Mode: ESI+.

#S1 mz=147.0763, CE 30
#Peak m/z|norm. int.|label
84.0445|1.00|C4H6NO+ (loss of CH5NO2)
101.3442|0.12|
123.9638|0.12|
130.0498|0.97|C5H8NO3+ (loss of NH3)
136.6854|0.10|
Annotation?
[M+H]+ of C5H10N2O3, probably Glutamine, NC(=O)CCC(N)C(=O)O. Confidence 0.89. Observed at 0.4 min.
Candidates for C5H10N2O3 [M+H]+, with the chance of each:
- Glutamine, NC(=O)CCC(N)C(=O)O 0.89
- not listed 0.11

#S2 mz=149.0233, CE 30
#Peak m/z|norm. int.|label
78.4686|0.01|
121.0283|0.21|C7H5O2+ (loss of CO)
121.0385|0.04|
149.0233|1.00|precursor
Best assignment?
The ion is C8H5O3+. Confidence 1.00. Observed at 0.4 min.

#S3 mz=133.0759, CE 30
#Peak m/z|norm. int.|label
79.0542|0.01|C6H7+ (loss of C2H2N2)
106.0652|0.03|C7H8N+ (loss of HCN)
118.0525|0.01|C7H6N2+•
131.0603|0.01|
133.0760|1.00|precursor
Best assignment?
[M+H]+ of C8H8N2, probably 5-Methylbenzimidazole, Cc1ccc2nc[nH]c2c1. Confidence 0.70. Observed at 0.4 min.
Candidates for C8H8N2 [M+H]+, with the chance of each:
- 5-Methylbenzimidazole, Cc1ccc2nc[nH]c2c1 0.70
- 4-methyl-1H-benzimidazole, Cc1cccc2[nH]cnc12 0.08
- not listed 0.22

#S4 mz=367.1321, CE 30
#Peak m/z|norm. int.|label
70.0652|0.07|C4H8N+
90.0550|0.17|C3H8NO2+
91.0542|0.08|C7H7+ benzyl/tropylium
114.0372|0.11|C5H8NS+
116.0707|0.10|C5H10NO2+
160.0426|1.00|C6H10NO2S+ (piece *C1NC(C(=O)O)C(C)(C)S1)
172.0428|0.03|
176.0704|0.05|C10H10NO2+
203.0807|0.05|C11H11N2O2+
208.0967|0.07|C11H14NO3+ (piece *C(NC(=O)Cc1ccccc1)C(=O)OC)
217.0641|0.36|
218.0479|0.04|
220.0427|0.19|C11H10NO2S+
232.0638|0.04|
234.0578|0.05|C12H12NO2S+
317.0964|0.04|
335.1061|0.21|C16H19N2O4S+ (loss of CH4O)
367.1318|0.13|precursor
Which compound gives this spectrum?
[M+H]+ of C17H22N2O5S, probably COC(=O)C(NC(=O)Cc1ccccc1)C1NC(C(=O)O)C(C)(C)S1. Likely class: Carboxylic acids and derivatives. Confidence 0.72. Observed at 0.5 min.
Candidates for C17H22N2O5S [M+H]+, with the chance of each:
- COC(=O)C(NC(=O)Cc1ccccc1)C1NC(C(=O)O)C(C)(C)S1 0.72
- not listed 0.28

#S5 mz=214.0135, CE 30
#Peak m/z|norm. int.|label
72.0809|0.03|
77.0386|0.11|C6H5+
95.0491|0.36|C6H7O+
105.0447|0.12|
141.0004|1.00|C6H5O2S+ (loss of H4NNaO2)
158.0269|0.60|
Annotation?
Tentative composition C6H9NNaO4S+. Confidence 0.55. Observed at 0.6 min.
Candidates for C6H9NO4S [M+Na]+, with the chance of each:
- 2-(carboxymethyl)-1,3-thiazolidine-4-carboxylic acid, O=C(O)CC1NC(C(=O)O)CS1 0.18
- 2-methyl-1,3-thiazolidine-2,4-dicarboxylic acid, CC1(C(=O)O)NC(C(=O)O)CS1 0.11
- thiomorpholine-3,5-dicarboxylic acid, O=C(O)C1CSCC(C(=O)O)N1 0.04
- not listed 0.67

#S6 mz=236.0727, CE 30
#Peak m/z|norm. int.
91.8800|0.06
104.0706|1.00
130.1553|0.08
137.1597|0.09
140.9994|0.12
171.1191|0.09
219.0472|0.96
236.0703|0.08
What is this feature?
Neutral losses: NH3 to 219.0472. Small ions: 104.0706 C4H10NO2+. No confident formula. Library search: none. Observed at 1.4 min.

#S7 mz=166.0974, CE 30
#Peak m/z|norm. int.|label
124.0869|1.00|C6H10N3+ (loss of C2H2O)
125.0709|0.08|C6H9N2O+ (loss of C2H3N)
166.0975|0.44|precursor
Identity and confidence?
Ion C8H12N3O+, likely [M+H]+ of C8H11N3O; structure open. Confidence 0.98. Observed at 1.4 min.
Candidates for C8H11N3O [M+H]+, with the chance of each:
- N-(4,6-dimethylpyrimidin-2-yl)acetamide, CC(=O)Nc1nc(C)cc(C)n1 0.15
- not listed 0.85

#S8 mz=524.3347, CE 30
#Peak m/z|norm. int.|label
86.0965|0.06|C5H12N+
125.0005|0.02|
184.0734|1.00|C5H15NO4P+
524.3318|0.04|precursor
Annotation?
Ion C25H51NO8P+, likely [M+H]+ of C25H50NO8P; structure open. Likely class: Glycerophospholipids. Confidence 0.82. Observed at 1.4 min.

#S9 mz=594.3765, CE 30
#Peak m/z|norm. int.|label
86.0964|0.08|C5H12N+
124.9998|0.04|
184.0733|1.00|C5H15NO4P+
594.3770|0.13|precursor
Identity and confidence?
A weak lead: PC 21:1;O, C29H56NO9P, [M+H]+. Confidence 0.54. Observed at 1.6 min.

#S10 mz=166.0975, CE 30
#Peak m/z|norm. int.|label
124.0870|1.00|C6H10N3+ (loss of C2H2O)
125.0709|0.07|C6H9N2O+ (loss of C2H3N)
166.0976|0.40|precursor
Identity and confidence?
Ion C8H12N3O+, likely [M+H]+ of C8H11N3O; structure open. Confidence 0.90. Observed at 2.2 min.

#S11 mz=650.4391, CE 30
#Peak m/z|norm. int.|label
86.0964|0.08|C5H12N+
124.9998|0.04|
184.0733|1.00|C5H15NO4P+
650.4387|0.13|precursor
Which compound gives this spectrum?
A weak lead: PC 25:1;O, C33H65NO9P, [M]+. Confidence 0.70. Observed at 2.2 min.

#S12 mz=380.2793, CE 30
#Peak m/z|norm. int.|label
85.1010|0.15|C6H13+
102.1278|1.00|C6H16N+
109.9201|0.03|
123.0178|0.03|
139.9828|0.03|
165.0450|0.03|
What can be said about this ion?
Tentative composition C22H38NO4+. Confidence 0.72. Observed at 2.9 min.

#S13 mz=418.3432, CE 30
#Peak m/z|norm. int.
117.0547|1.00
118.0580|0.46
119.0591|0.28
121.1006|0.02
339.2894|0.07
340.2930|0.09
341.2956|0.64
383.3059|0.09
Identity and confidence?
Tentative composition C23H46NO5+. The selected precursor is its M+2 isotope peak. Observed at 3.1 min.

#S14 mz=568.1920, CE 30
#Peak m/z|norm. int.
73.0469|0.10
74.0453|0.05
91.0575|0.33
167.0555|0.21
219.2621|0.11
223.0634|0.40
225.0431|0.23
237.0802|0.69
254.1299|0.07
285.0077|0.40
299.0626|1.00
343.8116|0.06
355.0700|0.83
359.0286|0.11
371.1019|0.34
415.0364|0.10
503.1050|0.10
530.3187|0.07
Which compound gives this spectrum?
Reads as siloxane background ion. Confidence 0.95. Observed at 3.5 min.

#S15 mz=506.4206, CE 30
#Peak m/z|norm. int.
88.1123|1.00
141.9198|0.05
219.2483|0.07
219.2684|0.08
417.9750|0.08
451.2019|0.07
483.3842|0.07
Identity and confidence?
Small ions: 88.1123 C5H14N+. Ranked ion formulas (unconfirmed): C31H56NO4+, score 0.70. The first would be C31H55NO4 as [M+H]+. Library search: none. Observed at 3.7 min.

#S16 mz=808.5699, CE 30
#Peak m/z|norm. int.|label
86.0964|0.08|C5H12N+
124.9998|0.04|C2H6O4P+
184.0733|1.00|C5H15NO4P+
222.0887|0.07|C8H17NO4P+
354.1315|0.02|
550.3504|0.02|
650.4396|0.03|
Annotation?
[M+H]+ of C42H82NO11P; a weak lead is CCCCCCCCCCCCCCCC(=O)OCC(COP(=O)([O-])OCC[N+](C)(C)C)OC(=O)CCCCCCCC1OOC(CCCCCCCC)O1 or something close to it. Likely class: Glycerophospholipids. Confidence 0.52. Observed at 4.4 min.

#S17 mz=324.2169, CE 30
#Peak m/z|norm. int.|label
126.6285|0.02|
140.1983|0.02|
149.0233|1.00|C8H5O3+
185.5943|0.02|
205.0857|0.15|
220.3432|0.04|
Annotation?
Ion C18H30NO4+, likely [M+NH4]+ of C18H26O4; structure open. Likely class: Benzene and substituted derivatives. Confidence 0.98. Observed at 4.7 min.
Candidates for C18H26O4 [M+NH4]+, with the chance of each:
- 1-O-butyl 2-O-hexyl benzene-1,2-dicarboxylate, CCCCCCOC(=O)c1ccccc1C(=O)OCCCC 0.18
- not listed 0.82

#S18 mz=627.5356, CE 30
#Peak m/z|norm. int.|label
71.0856|0.23|C5H11+
79.0542|0.15|C6H7+
81.0699|0.27|C6H9+
83.0855|0.11|C6H11+
85.1012|0.17|C6H13+
91.0542|0.31|C7H7+
93.0699|0.15|C7H9+
95.0855|0.34|C7H11+
97.1012|0.11|C7H13+
105.0699|0.18|C8H9+
107.0855|0.08|C8H11+
109.1012|0.15|C8H13+
119.0855|0.20|C9H11+
131.0855|0.08|C10H11+
133.1010|0.11|C10H13+
203.1792|0.13|C15H23+
341.3047|0.79|C21H41O3+
627.5341|1.00|precursor
What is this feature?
Tentative composition C41H71O4+. Observed at 4.8 min.

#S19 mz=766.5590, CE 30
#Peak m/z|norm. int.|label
71.0856|0.06|C5H11+
81.0699|0.10|C6H9+
83.0856|0.08|C6H11+
85.1014|0.05|C6H13+
86.0964|0.07|
95.0856|0.13|C7H11+
97.1011|0.05|C7H13+
109.1012|0.07|C8H13+
121.1010|0.03|
123.1169|0.03|
125.0000|0.03|
184.0733|0.98|C5H15NO4P+
239.2369|0.03|
265.2523|0.03|
313.2730|0.02|
339.2886|0.03|
577.5187|1.00|C37H69O4+
625.5144|0.10|
Identity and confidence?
The ion is C40H81NO10P+. Likely class: Glycerophospholipids. A better scan would help confirm this. Confidence 0.92. Observed at 4.8 min.

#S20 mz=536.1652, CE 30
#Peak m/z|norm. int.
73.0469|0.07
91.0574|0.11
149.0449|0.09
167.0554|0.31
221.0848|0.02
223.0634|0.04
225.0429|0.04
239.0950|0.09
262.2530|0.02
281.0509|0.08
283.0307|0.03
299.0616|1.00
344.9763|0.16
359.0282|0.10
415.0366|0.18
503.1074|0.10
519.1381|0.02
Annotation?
Reads as siloxane background ion. Confidence 0.95. Observed at 5.0 min.

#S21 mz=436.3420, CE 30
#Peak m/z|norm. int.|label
71.0854|0.15|C5H11+
149.0233|1.00|C8H5O3+
167.0342|0.17|C8H7O4+
219.2252|0.03|
279.1574|0.04|
Best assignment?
Ion C26H46NO4+, likely [M+NH4]+ of C26H42O4; structure open. Likely class: Benzene and substituted derivatives. Confidence 0.93. Observed at 6.5 min.
Candidates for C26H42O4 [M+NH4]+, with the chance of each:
- Dinonyl phthalate, CCCCCCCCCOC(=O)c1ccccc1C(=O)OCCCCCCCCC 0.11
- Octyl decyl phthalate, CCCCCCCCCCOC(=O)c1ccccc1C(=O)OCCCCCCCC 0.05
- 1-O-heptyl 2-O-undecyl benzene-1,2-dicarboxylate, CCCCCCCCCCCOC(=O)c1ccccc1C(=O)OCCCCCCC 0.04
- bis(2-ethylheptyl) benzene-1,2-dicarboxylate, CCCCCC(CC)COC(=O)c1ccccc1C(=O)OCC(CC)CCCCC 0.03
- not listed 0.77

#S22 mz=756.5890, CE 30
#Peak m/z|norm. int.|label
79.0543|0.05|C6H7+
81.0699|0.18|C6H9+
83.0855|0.13|C6H11+
93.0699|0.05|C7H9+
95.0856|0.19|C7H11+
97.1012|0.10|C7H13+
109.1010|0.09|C8H13+
121.1013|0.10|C9H13+
123.1168|0.05|C9H15+
135.1168|0.07|C10H15+
292.2989|0.07|C20H38N+
339.2895|0.28|C21H39O3+
364.2612|0.05|C18H39NO4P+
367.3203|1.00|C23H43O3+
390.2758|0.26|C20H41NO4P+
393.3362|0.20|C25H45O3+
418.3074|0.05|C22H45NO4P+
615.5729|0.10|
Identity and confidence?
Ion C43H83NO7P+, likely [M+H]+ of C43H82NO7P; structure open. Likely class: Glycerophospholipids. Confidence 0.88. Observed at 6.6 min.

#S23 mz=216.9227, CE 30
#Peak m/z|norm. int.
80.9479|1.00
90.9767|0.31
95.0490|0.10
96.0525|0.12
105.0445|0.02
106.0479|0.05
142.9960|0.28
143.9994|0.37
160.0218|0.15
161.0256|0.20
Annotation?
Likely salt cluster ion: C2O2ClF3Na3+. Confidence 0.97. Observed at 7.0 min.

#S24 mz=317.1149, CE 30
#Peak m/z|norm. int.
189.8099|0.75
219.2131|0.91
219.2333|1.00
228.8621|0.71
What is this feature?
The ion is C16H22KO4+. Another ion of the same compound would help confirm this. Much of the strong signal is not assigned to this ion. Observed at 7.0 min.

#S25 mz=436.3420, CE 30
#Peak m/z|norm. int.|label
71.0858|0.13|C5H11+
75.3534|0.02|
78.4541|0.02|
149.0234|1.00|C8H5O3+
161.5122|0.02|
167.0338|0.21|C8H7O4+
214.5399|0.17|
Annotation?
Ion C26H46NO4+, likely [M+NH4]+ of C26H42O4; structure open. Likely class: Benzene and substituted derivatives. Confidence 0.93. Observed at 9.4 min.
Candidates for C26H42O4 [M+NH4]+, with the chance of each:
- Dinonyl phthalate, CCCCCCCCCOC(=O)c1ccccc1C(=O)OCCCCCCCCC 0.11
- Octyl decyl phthalate, CCCCCCCCCCOC(=O)c1ccccc1C(=O)OCCCCCCCC 0.05
- 1-O-heptyl 2-O-undecyl benzene-1,2-dicarboxylate, CCCCCCCCCCCOC(=O)c1ccccc1C(=O)OCCCCCCC 0.04
- bis(2-ethylheptyl) benzene-1,2-dicarboxylate, CCCCCC(CC)COC(=O)c1ccccc1C(=O)OCC(CC)CCCCC 0.03
- not listed 0.77

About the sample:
Sample origin: Homo sapiens
Acquired on: Thermo Q Exactive HF hybrid Orbitrap
Material: iPSC-derived cardiomyocytes
Mass range: lowmz
Time: 6 days
Method: reversed phase C18, positive mode
Genotype: HADHA mutant
Treatment: fatty acid supplementation
Data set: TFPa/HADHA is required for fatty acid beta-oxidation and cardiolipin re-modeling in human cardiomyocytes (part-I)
